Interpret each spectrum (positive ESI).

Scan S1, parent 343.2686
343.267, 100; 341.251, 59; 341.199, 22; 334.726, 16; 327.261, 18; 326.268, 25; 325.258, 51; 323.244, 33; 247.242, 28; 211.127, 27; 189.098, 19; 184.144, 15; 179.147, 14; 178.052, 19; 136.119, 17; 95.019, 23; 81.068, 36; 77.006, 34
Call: Losses from the precursor: H2O to 325.258. No confident formula. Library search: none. Eluted at 325 s.

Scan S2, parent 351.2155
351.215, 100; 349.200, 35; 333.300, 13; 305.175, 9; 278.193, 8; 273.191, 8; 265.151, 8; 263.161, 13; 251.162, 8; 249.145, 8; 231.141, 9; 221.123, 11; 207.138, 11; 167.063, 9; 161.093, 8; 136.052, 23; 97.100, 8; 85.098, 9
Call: Losses from the precursor: C2H6O to 305.175. No confident formula. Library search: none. Eluted at 326 s.

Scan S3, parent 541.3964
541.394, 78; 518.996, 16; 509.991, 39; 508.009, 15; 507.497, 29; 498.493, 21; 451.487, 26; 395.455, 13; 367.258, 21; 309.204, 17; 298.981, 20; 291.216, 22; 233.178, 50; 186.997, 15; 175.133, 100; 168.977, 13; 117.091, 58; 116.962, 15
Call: Ion formula probably C27H57O10+. Much of the strong signal is not assigned to this ion. Eluted at 323 s.

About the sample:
Instrument: maXis
Study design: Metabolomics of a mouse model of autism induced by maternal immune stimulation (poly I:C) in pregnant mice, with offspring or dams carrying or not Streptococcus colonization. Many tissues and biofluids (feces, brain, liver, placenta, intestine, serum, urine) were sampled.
Run type: blank
Data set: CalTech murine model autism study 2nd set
